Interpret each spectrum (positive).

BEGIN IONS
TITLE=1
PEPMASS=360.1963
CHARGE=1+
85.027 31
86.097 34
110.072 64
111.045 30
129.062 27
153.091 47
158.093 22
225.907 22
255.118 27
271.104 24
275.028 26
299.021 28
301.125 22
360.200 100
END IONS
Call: By mass alone: 86.097 C5H12N+. Formula candidates: C12H30N3O9+ (score 0.13, explains 62%).

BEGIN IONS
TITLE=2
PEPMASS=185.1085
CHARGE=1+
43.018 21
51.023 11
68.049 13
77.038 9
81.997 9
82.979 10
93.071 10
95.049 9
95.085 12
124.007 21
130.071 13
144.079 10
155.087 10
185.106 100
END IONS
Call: By mass alone: 95.085 C7H11+, 93.071 C7H9+, 77.038 C6H5+, 68.049 C4H6N+, 51.023 C4H3+.

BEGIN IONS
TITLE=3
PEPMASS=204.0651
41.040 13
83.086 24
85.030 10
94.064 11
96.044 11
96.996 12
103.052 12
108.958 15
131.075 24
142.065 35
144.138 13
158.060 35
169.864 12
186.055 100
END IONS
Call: Ion C11H10NO3+, likely [M+H]+ of C11H9NO3; structure open. Estimated probability 0.75.
Fragment ions: 96.044 = C5H6NO+ | 142.065 = C10H8N+ (loss of CH2O3) | 158.060 = C10H8NO+ (loss of CH2O2) | 186.055 = C11H8NO2+ (loss of H2O)

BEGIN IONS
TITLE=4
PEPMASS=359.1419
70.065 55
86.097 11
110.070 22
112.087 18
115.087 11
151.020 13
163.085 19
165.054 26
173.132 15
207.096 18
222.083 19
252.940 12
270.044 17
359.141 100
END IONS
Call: By mass alone: 115.087 C5H11N2O+, 86.097 C5H12N+, 70.065 C4H8N+.

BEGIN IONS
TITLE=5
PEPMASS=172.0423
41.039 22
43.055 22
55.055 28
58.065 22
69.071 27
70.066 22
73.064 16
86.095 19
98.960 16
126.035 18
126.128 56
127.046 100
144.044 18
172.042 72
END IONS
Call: Ion C7H10NO2S+, likely [M+H]+ of C7H9NO2S; structure open.

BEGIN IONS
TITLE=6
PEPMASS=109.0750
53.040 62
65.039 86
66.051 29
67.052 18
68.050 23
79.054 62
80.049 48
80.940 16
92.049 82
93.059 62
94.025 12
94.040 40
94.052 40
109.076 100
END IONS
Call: Mass differences fit NH3 to 92.049. By mass alone: 80.049 C5H6N+, 79.054 C6H7+, 68.050 C4H6N+, 65.039 C5H5+.

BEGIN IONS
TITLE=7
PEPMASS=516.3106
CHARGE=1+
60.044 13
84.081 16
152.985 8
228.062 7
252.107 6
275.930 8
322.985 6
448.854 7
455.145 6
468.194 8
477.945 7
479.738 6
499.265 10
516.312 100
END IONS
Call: By mass alone: 84.081 C5H10N+, 60.044 C2H6NO+.

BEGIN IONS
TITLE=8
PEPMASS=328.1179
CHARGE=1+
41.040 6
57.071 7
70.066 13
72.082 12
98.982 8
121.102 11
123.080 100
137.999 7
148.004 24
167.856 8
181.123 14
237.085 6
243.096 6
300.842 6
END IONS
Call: By mass alone: 121.102 C9H13+, 72.082 C4H10N+, 57.071 C4H9+.

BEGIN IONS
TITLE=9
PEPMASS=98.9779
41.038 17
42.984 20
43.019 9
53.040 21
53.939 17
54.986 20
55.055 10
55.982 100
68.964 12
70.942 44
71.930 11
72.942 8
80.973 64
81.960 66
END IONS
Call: Likely inorganic or metal-containing ion. Estimated probability 0.80.

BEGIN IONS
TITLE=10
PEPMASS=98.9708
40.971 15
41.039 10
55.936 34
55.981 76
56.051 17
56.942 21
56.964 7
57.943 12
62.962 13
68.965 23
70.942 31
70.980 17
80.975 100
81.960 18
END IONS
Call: Likely inorganic or metal-containing ion. Estimated probability 0.80.

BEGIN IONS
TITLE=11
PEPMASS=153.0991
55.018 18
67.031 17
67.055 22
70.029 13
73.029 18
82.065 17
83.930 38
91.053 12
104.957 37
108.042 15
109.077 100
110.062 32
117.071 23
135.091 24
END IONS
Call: No annotation.

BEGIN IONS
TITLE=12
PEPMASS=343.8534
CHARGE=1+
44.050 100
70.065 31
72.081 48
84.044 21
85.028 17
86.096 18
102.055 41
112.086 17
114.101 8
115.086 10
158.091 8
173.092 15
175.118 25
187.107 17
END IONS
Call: By mass alone: 115.086 C5H11N2O+, 102.055 C4H8NO2+, 86.096 C5H12N+, 85.028 C4H5O2+, 84.044 C4H6NO+, 72.081 C4H10N+, 70.065 C4H8N+, 44.050 C2H6N+.

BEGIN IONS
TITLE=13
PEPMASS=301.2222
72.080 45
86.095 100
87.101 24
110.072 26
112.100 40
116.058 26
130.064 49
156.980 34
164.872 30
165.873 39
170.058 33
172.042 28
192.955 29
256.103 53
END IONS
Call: By mass alone: 72.080 C4H10N+.

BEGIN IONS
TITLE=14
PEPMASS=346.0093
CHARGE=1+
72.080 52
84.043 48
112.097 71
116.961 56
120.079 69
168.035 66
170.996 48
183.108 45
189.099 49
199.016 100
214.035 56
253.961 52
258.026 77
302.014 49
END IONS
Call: By mass alone: 72.080 C4H10N+.

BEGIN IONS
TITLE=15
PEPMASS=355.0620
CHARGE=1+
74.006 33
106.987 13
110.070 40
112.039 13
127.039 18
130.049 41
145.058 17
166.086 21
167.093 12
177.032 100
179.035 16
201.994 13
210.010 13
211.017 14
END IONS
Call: By mass alone: 130.049 C5H8NO3+, 112.039 C5H6NO2+.

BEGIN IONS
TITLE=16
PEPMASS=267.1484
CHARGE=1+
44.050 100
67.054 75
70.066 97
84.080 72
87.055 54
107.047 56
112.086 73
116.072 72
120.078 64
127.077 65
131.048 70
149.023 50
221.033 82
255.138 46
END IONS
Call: By mass alone: 87.055 C3H7N2O+, 84.080 C5H10N+, 70.066 C4H8N+, 67.054 C5H7+, 44.050 C2H6N+.

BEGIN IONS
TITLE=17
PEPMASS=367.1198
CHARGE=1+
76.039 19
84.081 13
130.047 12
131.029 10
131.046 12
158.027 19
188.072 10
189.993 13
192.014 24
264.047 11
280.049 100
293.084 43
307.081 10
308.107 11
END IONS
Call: By mass alone: 84.081 C5H10N+, 76.039 C2H6NO2+.

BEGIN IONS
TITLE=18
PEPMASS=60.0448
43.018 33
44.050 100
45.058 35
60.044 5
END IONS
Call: Composition C2H6NO+; not identified further.

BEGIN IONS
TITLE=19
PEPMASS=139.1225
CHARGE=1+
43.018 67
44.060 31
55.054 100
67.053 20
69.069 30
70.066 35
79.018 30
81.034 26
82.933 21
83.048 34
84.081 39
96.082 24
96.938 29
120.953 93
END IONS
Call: Tentative composition C8H15N2+. Some main peaks are unassigned, so the spectrum may be mixed.

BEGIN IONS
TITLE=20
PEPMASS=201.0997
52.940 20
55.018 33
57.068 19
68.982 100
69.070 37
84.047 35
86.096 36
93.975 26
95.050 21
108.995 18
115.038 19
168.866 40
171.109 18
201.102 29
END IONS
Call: By mass alone: 95.050 C6H7O+, 86.096 C5H12N+, 69.070 C5H9+, 55.018 C3H3O+.

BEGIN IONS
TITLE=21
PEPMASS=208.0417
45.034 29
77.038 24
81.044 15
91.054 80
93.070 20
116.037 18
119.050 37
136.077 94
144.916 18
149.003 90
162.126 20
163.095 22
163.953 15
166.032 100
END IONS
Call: Tentative composition C10H10NO2S+. This spectrum alone may not be enough to confirm it.

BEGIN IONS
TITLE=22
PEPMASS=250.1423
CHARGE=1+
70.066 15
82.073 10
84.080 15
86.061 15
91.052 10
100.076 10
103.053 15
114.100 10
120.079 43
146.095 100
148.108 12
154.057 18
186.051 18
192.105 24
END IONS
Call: Tentative composition C14H20NO3+. Estimated probability 0.57.
Fragment ions: 70.066 = C4H8N+ | 84.080 = C5H10N+ | 86.061 = C4H8NO+ | 100.076 = C5H10NO+ | 103.053 = C8H7+ | 146.095 = C10H12N+

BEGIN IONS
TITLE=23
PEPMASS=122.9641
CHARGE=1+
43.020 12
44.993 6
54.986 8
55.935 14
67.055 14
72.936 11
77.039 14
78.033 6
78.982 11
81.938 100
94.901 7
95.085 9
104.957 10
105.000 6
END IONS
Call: Probably not a sample metabolite as such: iron adduct ion, FeC3H3N2+. Estimated probability 0.94.

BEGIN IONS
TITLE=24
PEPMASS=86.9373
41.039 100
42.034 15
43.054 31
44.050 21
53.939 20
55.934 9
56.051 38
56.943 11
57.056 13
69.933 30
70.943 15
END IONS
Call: No annotation.

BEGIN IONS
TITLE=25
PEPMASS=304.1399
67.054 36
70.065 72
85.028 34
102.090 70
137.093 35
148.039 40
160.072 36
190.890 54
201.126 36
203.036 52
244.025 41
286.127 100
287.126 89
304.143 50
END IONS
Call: Mass differences fit H2O to 286.127. By mass alone: 70.065 C4H8N+, 67.054 C5H7+.

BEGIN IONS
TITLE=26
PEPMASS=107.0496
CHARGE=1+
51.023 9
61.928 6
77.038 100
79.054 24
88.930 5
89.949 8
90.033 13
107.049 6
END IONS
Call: Tentative composition C7H7O+. This spectrum alone may not be enough to confirm it. Estimated probability 0.76.
Fragment ions: 51.023 = C4H3+ (loss of C3H4O) | 77.038 = C6H5+ (loss of CH2O) | 79.054 = C6H7+ (loss of CO) | 107.049 = C7H7O+ (precursor)

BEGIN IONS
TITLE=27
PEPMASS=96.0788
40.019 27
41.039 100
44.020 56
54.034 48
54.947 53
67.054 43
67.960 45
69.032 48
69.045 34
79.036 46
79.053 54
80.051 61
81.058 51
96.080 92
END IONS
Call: Mass differences fit NH3 to 79.053. By mass alone: 67.054 C5H7+.

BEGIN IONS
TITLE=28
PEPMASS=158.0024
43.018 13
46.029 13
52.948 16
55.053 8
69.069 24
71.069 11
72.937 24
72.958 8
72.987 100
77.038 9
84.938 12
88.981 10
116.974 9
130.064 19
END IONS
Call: By mass alone: 43.018 C2H3O+.

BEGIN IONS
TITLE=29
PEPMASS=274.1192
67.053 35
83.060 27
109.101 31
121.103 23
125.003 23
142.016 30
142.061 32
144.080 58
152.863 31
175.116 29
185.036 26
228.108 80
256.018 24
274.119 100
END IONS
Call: By mass alone: 109.101 C8H13+, 83.060 C4H7N2+.

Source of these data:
Organism: Homo sapiens
Acquired on: 6545 Q-TOF LC/MS
Data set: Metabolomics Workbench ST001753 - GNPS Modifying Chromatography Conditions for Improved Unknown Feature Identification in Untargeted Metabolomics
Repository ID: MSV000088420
